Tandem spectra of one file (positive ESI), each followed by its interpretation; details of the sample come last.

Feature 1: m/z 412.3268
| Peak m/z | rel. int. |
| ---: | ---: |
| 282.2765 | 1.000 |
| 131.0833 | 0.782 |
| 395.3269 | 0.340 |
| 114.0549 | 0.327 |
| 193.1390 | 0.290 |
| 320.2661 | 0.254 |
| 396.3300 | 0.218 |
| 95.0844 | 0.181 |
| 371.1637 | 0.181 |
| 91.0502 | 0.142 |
Fragments with one fitting formula: 114.0549 C5H8NO2+. Elutes at 5.8 min.

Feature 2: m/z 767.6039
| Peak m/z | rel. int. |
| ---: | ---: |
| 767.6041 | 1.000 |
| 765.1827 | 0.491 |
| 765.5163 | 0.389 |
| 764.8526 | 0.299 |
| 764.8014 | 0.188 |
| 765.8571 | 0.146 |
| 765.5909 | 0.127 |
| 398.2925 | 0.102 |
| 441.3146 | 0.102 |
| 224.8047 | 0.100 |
Not annotated. Elutes at 9.8 min.

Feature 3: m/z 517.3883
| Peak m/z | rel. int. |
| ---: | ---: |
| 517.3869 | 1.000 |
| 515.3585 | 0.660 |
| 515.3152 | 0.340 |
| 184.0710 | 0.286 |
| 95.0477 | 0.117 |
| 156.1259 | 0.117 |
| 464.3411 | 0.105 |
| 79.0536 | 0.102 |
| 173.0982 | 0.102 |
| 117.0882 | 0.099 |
Fragments with one fitting formula: 79.0536 C6H7+. Elutes at 5.5 min.

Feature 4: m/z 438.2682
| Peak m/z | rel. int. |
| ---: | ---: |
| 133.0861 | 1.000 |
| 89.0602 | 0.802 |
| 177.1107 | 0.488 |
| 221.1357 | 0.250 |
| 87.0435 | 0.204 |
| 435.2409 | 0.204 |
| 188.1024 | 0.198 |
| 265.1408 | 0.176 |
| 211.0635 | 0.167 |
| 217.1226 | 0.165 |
Fragments with one fitting formula: 133.0861 C6H13O3+, 89.0602 C4H9O2+, 87.0435 C4H7O2+. Commonly read as 133.0861 (polyethylene glycol unit), 89.0602 (polyethylene glycol unit), though other structures fit. Elutes at 3.5 min.

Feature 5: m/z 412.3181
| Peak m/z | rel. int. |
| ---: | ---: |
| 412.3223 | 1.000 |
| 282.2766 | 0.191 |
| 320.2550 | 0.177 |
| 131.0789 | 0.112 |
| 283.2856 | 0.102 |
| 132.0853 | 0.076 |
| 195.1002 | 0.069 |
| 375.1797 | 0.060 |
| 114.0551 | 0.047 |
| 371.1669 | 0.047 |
Fragments with one fitting formula: 114.0551 C5H8NO2+. Elutes at 5.8 min.

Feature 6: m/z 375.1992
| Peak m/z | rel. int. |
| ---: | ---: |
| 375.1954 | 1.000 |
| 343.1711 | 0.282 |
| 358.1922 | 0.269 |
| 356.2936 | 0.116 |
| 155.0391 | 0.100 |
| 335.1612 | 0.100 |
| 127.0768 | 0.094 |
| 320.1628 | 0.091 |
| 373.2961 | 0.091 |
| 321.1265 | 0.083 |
Precursor loses CH4O to 343.1711. Elutes at 5.1 min.

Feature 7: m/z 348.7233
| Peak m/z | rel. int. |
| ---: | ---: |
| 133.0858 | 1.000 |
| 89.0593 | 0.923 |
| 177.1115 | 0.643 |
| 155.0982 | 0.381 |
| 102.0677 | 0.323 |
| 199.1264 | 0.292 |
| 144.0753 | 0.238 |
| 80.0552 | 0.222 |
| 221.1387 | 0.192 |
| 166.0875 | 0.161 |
Fragments with one fitting formula: 133.0858 C6H13O3+, 89.0593 C4H9O2+. Commonly read as 133.0858 (polyethylene glycol unit), 89.0593 (polyethylene glycol unit), though other structures fit. Elutes at 2.9 min.

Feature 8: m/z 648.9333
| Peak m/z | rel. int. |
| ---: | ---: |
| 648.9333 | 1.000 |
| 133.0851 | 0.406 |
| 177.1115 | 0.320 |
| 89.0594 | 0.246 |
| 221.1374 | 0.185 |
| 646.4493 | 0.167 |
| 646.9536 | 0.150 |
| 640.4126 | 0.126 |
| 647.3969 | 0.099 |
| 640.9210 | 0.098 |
Fragments with one fitting formula: 89.0594 C4H9O2+. Commonly read as 89.0594 (polyethylene glycol unit), though other structures fit. Elutes at 6.2 min.

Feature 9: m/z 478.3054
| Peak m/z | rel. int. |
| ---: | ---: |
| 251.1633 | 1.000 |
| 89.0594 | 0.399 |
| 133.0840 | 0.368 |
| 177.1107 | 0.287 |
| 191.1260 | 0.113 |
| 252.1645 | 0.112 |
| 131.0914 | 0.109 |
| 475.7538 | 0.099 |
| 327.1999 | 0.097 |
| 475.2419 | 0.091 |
Fragments with one fitting formula: 89.0594 C4H9O2+. Commonly read as 89.0594 (polyethylene glycol unit), though other structures fit. Elutes at 3.8 min.
